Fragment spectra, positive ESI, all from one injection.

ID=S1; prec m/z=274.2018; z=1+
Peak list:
214.1804   999 "C12H24NO2+"
116.0707   649 "C5H10NO2+"
102.0551   402 "C4H8NO2+"
99.0442   381 "C5H7O2+"
239.1282   282
85.0286   236 "C4H5O2+"
257.1393   222
193.1224   176 "C12H17O2+"
216.1753   156
179.1067   155 "C11H15O2+"
221.1175   154
211.1327   151 "C12H19O3+"
162.0762   144 "C6H12NO4+"
109.0650   139 "C7H9O+"
168.1015   118
256.0592   113
207.1025   112
225.1118   99
200.1286   99 "C10H18NO3+"
225.0764   97
161.0962   96 "C11H13O+"
257.1020   83
//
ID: Tentatively CCCCCC(CC)NC(C(=O)O)C(C)OC(C)=O or a related isomer (C14H27NO4, [M+H]+). tR 5.3 min.
Possible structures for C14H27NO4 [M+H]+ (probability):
  0.13 CCCCCC(CC)NC(C(=O)O)C(C)OC(C)=O
  0.04 3-[2-carboxyethyl(octyl)amino]propanoic acid, CCCCCCCCN(CCC(=O)O)CCC(=O)O
  0.83 none of these

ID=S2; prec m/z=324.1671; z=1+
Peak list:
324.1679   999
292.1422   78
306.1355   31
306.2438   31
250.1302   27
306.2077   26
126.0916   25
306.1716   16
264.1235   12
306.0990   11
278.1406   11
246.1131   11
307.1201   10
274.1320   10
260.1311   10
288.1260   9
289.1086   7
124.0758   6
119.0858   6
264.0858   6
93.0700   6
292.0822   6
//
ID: Precursor loses CH4O to 292.1422. Fragments with one fitting formula: 126.0916 C7H12NO+, 124.0758 C7H10NO+, 119.0858 C9H11+, 93.0700 C7H9+. tR 4.5 min.

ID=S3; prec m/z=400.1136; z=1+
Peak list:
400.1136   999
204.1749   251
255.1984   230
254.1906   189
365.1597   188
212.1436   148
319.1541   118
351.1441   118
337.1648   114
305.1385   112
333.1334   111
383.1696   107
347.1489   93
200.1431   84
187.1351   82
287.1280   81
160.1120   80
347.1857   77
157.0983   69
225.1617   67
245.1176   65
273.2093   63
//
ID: Fragments with one fitting formula: 160.1120 C11H14N+. tR 6.7 min.

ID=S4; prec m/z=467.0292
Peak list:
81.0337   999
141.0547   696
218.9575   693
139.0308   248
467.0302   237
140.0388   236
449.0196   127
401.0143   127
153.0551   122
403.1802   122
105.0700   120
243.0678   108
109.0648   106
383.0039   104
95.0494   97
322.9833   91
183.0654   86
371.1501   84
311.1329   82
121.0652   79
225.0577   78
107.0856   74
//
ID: Precursor loses H2O to 449.0196. Fragments with one fitting formula: 153.0551 C8H9O3+, 141.0547 C7H9O3+, 121.0652 C8H9O+, 109.0648 C7H9O+, 107.0856 C8H11+, 105.0700 C8H9+, 95.0494 C6H7O+, 81.0337 C5H5O+. tR 6.7 min.

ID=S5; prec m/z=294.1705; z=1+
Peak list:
253.1188   999
294.1705   796 "precursor"
95.0857   502 "C7H11+"
80.0498   482 "C5H6N+"
202.1227   307 "C13H16NO+"
205.1226   235 "C13H17O2+"
262.1442   222 "C15H20NO3+"
234.1490   211 "C14H20NO2+"
140.0708   164 "C7H10NO2+"
145.1013   160 "C11H13+"
161.0713   145
166.0864   134 "C9H12NO2+"
119.0857   125 "C9H11+"
174.1277   105 "C12H16N+"
230.1177   105 "C14H16NO2+"
94.0653   103 "C6H8N+"
248.1295   102 "C14H18NO3+"
177.0911   98 "C11H13O2+"
276.1251   96
173.0964   93 "C12H13O+"
146.0966   91 "C10H12N+"
191.1069   90 "C12H15O2+"
//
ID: The ion is C16H24NO4+. tR 5.6 min.

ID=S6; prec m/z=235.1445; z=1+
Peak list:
190.1230   999 "C12H16NO+"
235.1459   871 "precursor"
101.0599   102 "C5H9O2+"
147.0920   86 "C9H11N2+"
191.1307   70
203.1194   67
175.1118   60 "C12H15O+"
189.0907   57 "C12H13O2+"
175.0752   50 "C11H11O2+"
189.1270   49
217.1210   48
119.0858   47 "C9H11+"
217.0845   46
147.0805   43 "C10H11O+"
161.0964   41 "C11H13O+"
105.0701   37
133.1015   36
179.1069   36
147.1171   34
145.1014   32
176.1072   32
157.1014   25
//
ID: Ion C13H19N2O2+, likely [M+H]+ of C13H18N2O2; structure open. tR 4.9 min.

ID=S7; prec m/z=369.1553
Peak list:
202.1156   999
351.1417   573
201.1123   570 "C10H17O4+"
305.1388   557 "C17H21O5+"
333.1333   530 "C18H21O6+"
245.1172   450 "C15H17O3+"
291.1237   405 "C16H19O5+"
287.1284   399 "C17H19O4+"
273.1124   394 "C16H17O4+"
231.1020   367 "C14H15O3+"
259.1333   367 "C16H19O3+"
203.1068   338 "C13H15O2+"
217.1228   323 "C14H17O2+"
189.0914   317 "C12H13O2+"
334.1989   277
231.1379   275 "C15H19O2+"
157.1016   269 "C12H13+"
333.1706   269
173.0961   266 "C12H13O+"
323.1476   264
213.0920   262
227.1075   259 "C15H15O2+"
//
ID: Ion C18H25O8+, likely [M+H]+ of C18H24O8; structure open. tR 5.5 min.

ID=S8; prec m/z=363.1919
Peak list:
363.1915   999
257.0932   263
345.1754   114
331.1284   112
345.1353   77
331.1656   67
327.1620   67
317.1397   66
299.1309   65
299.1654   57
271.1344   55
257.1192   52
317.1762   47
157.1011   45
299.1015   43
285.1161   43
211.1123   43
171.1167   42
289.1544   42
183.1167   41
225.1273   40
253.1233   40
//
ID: Probably not a sample metabolite as such: calcium adduct ion, CaC13H34NO6Na+. This scan alone may not settle the call. tR 5.4 min.

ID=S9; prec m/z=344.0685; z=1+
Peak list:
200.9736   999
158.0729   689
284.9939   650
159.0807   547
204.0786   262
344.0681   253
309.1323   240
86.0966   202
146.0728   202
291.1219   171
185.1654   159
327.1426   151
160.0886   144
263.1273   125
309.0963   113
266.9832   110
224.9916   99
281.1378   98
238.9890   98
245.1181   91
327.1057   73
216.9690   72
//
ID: Probably not a sample metabolite as such: calcium adduct ion, CaC9H22NO8S+. tR 4.6 min.

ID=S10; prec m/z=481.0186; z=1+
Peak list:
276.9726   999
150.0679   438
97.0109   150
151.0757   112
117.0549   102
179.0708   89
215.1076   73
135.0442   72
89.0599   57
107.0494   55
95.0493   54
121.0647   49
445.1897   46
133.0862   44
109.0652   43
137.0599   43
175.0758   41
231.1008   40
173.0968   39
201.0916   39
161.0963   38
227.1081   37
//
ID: Fragments with one fitting formula: 117.0549 C5H9O3+, 107.0494 C7H7O+, 95.0493 C6H7O+, 89.0599 C4H9O2+. tR 5.9 min.

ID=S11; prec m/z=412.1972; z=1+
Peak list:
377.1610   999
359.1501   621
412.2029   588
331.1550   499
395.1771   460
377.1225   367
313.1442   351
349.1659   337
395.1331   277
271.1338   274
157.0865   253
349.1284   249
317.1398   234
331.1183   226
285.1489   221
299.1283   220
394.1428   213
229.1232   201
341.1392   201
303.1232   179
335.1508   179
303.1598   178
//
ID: Precursor loses H2O + NH3 to 377.1610. Candidate ion formulas, none certain: C20H30NO8+, score 0.57. Assuming C20H30NO8+: main product ions: 377.1610 C20H25O7+, 359.1501 C20H23O6+, 349.1659 C19H25O6+, 349.1284 C18H21O7+, 341.1392 C20H21O5+, 335.1508 C18H23O6+, 331.1550 C19H23O5+, 331.1183 C18H19O6+, 317.1398 C18H21O5+, 313.1442 C19H21O4+, 303.1598 C18H23O4+, 303.1232 C17H19O5+, 299.1283 C18H19O4+, 285.1489 C18H21O3+, 271.1338 C17H19O3+, 229.1232 C15H17O2+, 157.0865 C8H13O3+. tR 5.1 min.

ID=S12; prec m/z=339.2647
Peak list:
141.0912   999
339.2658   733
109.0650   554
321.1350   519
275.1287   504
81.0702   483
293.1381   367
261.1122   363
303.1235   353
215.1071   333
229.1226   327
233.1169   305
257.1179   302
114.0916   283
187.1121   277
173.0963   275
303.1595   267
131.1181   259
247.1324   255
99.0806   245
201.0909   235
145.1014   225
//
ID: Fragments with one fitting formula: 145.1014 C11H13+, 141.0912 C8H13O2+, 131.1181 C6H15N2O+, 114.0916 C6H12NO+, 109.0650 C7H9O+, 99.0806 C6H11O+, 81.0702 C6H9+. tR 5.2 min.

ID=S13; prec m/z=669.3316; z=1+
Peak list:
669.3317   999 "precursor"
135.0807   167 "C9H11O+"
302.1757   154
303.1794   126
184.0741   31 "C9H12O4+•"
109.0651   29 "C7H9O+"
151.0754   29 "C9H11O2+"
95.0495   28 "C6H7O+"
167.0711   28 "C9H11O3+"
187.1128   28 "C13H15O+"
136.0845   26
161.0970   26 "C11H13O+"
177.0915   24 "C11H13O2+"
93.0700   24 "C7H9+"
107.0855   24 "C8H11+"
147.0805   23 "C10H11O+"
121.0653   23 "C8H9O+"
133.1015   22 "C10H13+"
83.0490   22 "C5H7O+"
97.0650   22 "C6H9O+"
193.0868   21 "C11H13O3+"
107.0492   20 "C7H7O+"
//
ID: Ion C28H54NaO16+, likely [M+Na]+ of C28H54O16; structure open. Another ion of the same compound would help confirm this. tR 6.0 min.

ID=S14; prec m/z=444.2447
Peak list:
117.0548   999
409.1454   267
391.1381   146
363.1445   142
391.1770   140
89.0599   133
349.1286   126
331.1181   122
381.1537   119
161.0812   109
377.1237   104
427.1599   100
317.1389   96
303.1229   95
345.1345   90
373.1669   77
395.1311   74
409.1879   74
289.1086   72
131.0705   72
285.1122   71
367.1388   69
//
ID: Tentatively COC(=O)COCCOCCOCCOCCOCCOCCOCC(=O)OC or a related isomer (C18H34O11, [M+NH4]+). tR 5.3 min.

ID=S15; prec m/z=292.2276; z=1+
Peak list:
292.2277   999 "precursor"
91.0544   442 "C7H7+"
200.1649   252 "C11H22NO2+"
260.0917   34
232.0978   28
129.0913   28 "C7H13O2+"
274.1472   27
172.0753   24
260.1285   22
211.0964   21
200.0705   20
145.0862   19
246.1124   16
274.1826   16
119.0857   15
274.1103   15
251.1256   12
105.0701   12
151.0758   11
246.1530   11
232.1384   10
107.0859   10
//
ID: Ion C18H30NO2+, likely [M]+ of C18H30NO2; structure open. tR 6.4 min.
Possible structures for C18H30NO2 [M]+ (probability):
  0.16 C[N+](C)(CCCCCCCCC(=O)O)Cc1ccccc1 (in silico)
  0.84 none of these

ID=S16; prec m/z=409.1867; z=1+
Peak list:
391.2230   999
311.2412   702
409.1879   603 "precursor"
391.1766   574 "C21H27O7+"
345.1714   487 "C20H25O5+"
373.1656   454 "C21H25O6+"
313.1450   441 "C19H21O4+"
285.1497   406 "C18H21O3+"
331.1552   392 "C19H23O5+"
271.1338   360 "C17H19O3+"
107.0857   355 "C8H11+"
299.1654   342 "C19H23O3+"
135.0808   336 "C9H11O+"
109.0652   335 "C7H9O+"
215.1080   320
171.1164   315 "C13H15+"
299.1292   312 "C18H19O4+"
189.0910   300 "C12H13O2+"
327.1606   296 "C20H23O4+"
121.1014   293 "C9H13+"
243.1386   292 "C16H19O2+"
229.1230   291 "C15H17O2+"
//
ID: Ion C21H29O8+, likely [M+H]+ of C21H28O8; structure open. tR 6.5 min.

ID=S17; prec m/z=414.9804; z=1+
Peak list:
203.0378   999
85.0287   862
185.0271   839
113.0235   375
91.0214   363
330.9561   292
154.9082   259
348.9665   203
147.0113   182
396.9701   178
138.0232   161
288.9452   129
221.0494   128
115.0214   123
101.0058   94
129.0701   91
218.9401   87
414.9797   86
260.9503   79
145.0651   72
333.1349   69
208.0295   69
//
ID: Precursor loses H2O to 396.9701. Fragments with one fitting formula: 129.0701 C10H9+, 113.0235 C5H5O3+, 85.0287 C4H5O2+. Candidate ion formulas, none certain: C17H13Cl2O6S+, score 0.11. tR 4.6 min.

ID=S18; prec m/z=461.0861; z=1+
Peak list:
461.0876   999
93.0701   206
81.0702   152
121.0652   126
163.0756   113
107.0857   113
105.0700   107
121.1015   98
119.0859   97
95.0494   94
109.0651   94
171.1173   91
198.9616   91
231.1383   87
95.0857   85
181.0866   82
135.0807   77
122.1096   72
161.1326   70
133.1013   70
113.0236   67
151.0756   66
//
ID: Candidate ion formulas, none certain: C25H17O9+, score 0.79. Assuming C25H17O9+: fragments: 113.0236 C5H5O3+, 95.0494 C6H7O+. tR 4.9 min.

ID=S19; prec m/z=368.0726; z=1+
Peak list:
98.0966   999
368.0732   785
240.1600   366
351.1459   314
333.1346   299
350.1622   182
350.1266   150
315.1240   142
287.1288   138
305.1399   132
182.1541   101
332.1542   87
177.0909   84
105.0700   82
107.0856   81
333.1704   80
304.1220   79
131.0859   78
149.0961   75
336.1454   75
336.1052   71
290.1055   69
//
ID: Fragments with one fitting formula: 149.0961 C10H13O+, 131.0859 C10H11+, 107.0856 C8H11+, 105.0700 C8H9+, 98.0966 C6H12N+. tR 4.7 min.

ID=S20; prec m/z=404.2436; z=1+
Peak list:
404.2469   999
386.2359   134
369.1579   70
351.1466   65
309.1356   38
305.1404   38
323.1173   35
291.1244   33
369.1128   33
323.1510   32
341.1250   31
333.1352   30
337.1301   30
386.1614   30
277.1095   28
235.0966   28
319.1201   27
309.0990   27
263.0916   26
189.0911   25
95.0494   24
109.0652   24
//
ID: Probably not a sample metabolite as such: calcium adduct ion, CaC15H39N3O5Na+. tR 4.9 min.

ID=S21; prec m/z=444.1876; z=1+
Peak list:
409.1461   999
363.1448   585 "C19H23O7+"
391.1346   530
349.1290   447 "C18H21O7+"
345.1339   439 "C19H21O6+"
381.1553   435 "C19H25O8+"
391.1852   369 "C17H29NO9+•"
426.2226   360
427.1584   354
303.1235   344 "C17H19O5+"
103.0391   342 "C4H7O3+"
317.1393   340 "C18H21O5+"
331.1185   340 "C18H19O6+"
377.1215   315
367.1396   272 "C18H23O8+"
271.1328   260 "C17H19O3+"
373.1696   257
373.1237   256
215.1077   254 "C14H15O2+"
409.1881   243
345.1706   242
109.0651   230 "C7H9O+"
//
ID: The ion is C20H30NO10+. tR 5.1 min.

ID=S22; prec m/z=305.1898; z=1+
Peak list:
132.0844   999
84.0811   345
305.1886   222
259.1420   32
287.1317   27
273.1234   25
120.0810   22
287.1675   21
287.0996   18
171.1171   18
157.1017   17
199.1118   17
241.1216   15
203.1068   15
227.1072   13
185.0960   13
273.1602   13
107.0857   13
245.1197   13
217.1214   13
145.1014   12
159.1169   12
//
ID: Fragments with one fitting formula: 84.0811 C5H10N+. Possible markers: 84.0811 (lysine or pipecolate immonium). Candidate ion formulas, none certain: C14H29N2O3S+, score 0.15. tR 5.1 min.

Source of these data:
Source given for the study: environmental samples
Acquired on: Q Exactive
Material: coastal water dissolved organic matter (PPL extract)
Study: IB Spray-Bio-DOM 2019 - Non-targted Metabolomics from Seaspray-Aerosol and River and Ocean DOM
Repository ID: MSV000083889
